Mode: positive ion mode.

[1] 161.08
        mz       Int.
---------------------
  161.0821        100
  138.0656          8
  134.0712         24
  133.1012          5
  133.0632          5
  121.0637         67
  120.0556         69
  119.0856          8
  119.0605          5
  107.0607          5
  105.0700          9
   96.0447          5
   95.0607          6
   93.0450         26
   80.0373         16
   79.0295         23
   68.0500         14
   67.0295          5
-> Fragments with one fitting formula: 107.0607 C6H7N2+, 96.0447 C5H6NO+, 95.0607 C5H7N2+, 93.0450 C5H5N2+, 79.0295 C4H3N2+, 68.0500 C4H6N+, 67.0295 C3H3N2+. No confident formula. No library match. It comes off at 10.3 min.

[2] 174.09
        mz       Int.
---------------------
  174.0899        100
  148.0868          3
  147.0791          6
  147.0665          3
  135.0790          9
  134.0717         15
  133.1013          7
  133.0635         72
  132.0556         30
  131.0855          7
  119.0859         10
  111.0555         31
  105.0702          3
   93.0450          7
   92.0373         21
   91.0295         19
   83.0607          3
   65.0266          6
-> Fragments with one fitting formula: 134.0717 C7H8N3+, 132.0556 C7H6N3+, 131.0855 C10H11+, 119.0859 C9H11+. No confident formula. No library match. It comes off at 10.3 min.

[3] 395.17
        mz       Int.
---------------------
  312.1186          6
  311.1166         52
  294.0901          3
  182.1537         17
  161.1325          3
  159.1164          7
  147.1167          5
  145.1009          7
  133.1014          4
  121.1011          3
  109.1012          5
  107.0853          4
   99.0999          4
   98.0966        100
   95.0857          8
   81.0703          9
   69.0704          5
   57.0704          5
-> Fragments with one fitting formula: 159.1164 C12H15+, 145.1009 C11H13+, 109.1012 C8H13+, 98.0966 C6H12N+, 95.0857 C7H11+, 81.0703 C6H9+, 69.0704 C5H9+. No confident formula. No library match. It comes off at 10.3 min.

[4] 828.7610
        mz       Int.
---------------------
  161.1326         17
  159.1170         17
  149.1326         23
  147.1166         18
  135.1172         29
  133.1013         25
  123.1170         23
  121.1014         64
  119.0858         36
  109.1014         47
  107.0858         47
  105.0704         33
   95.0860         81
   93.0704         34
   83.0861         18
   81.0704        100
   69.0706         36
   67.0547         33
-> Fragments with one fitting formula: 161.1326 C12H17+, 159.1170 C12H15+, 149.1326 C11H17+, 119.0858 C9H11+, 109.1014 C8H13+, 107.0858 C8H11+, 105.0704 C8H9+, 95.0860 C7H11+, 93.0704 C7H9+, 83.0861 C6H11+, 81.0704 C6H9+, 67.0547 C5H7+. No confident formula. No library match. It comes off at 10.4 min.

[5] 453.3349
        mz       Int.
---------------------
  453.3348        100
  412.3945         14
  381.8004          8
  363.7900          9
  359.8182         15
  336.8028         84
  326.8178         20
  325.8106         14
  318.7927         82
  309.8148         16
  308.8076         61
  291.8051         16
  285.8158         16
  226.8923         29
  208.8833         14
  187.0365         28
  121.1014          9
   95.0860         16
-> Fragments with one fitting formula: 95.0860 C7H11+. No confident formula. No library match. It comes off at 10.4 min.

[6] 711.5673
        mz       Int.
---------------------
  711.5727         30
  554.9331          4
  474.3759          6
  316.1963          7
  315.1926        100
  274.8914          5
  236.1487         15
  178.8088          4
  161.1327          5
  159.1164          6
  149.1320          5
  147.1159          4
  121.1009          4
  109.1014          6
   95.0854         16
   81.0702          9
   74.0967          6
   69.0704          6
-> Fragments with one fitting formula: 159.1164 C12H15+, 109.1014 C8H13+, 95.0854 C7H11+, 81.0702 C6H9+, 74.0967 C4H12N+, 69.0704 C5H9+. No confident formula. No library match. It comes off at 10.4 min.

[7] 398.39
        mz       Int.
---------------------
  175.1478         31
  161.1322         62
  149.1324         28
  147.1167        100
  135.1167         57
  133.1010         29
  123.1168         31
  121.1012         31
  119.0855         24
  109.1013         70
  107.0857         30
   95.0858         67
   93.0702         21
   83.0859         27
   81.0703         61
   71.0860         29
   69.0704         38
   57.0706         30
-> Fragments with one fitting formula: 161.1322 C12H17+, 149.1324 C11H17+, 119.0855 C9H11+, 109.1013 C8H13+, 107.0857 C8H11+, 95.0858 C7H11+, 93.0702 C7H9+, 83.0859 C6H11+, 81.0703 C6H9+, 71.0860 C5H11+, 69.0704 C5H9+. No confident formula. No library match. It comes off at 10.4 min.

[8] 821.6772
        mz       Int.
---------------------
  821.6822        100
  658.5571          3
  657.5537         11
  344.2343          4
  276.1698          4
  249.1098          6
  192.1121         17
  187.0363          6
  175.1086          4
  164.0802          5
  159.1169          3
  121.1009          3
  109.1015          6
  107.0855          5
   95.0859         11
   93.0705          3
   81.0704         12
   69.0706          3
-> Fragments with one fitting formula: 159.1169 C12H15+, 109.1015 C8H13+, 107.0855 C8H11+, 95.0859 C7H11+, 93.0705 C7H9+, 81.0704 C6H9+. No confident formula. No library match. It comes off at 10.4 min.

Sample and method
Species: Euphorbiaceae
Acquired on: Q-Exactive Plus
Preparation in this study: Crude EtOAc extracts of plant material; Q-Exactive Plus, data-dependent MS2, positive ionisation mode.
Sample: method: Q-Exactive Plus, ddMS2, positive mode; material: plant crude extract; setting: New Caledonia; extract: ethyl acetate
Title: New Caledonian Euphorbiaceae part1
Repository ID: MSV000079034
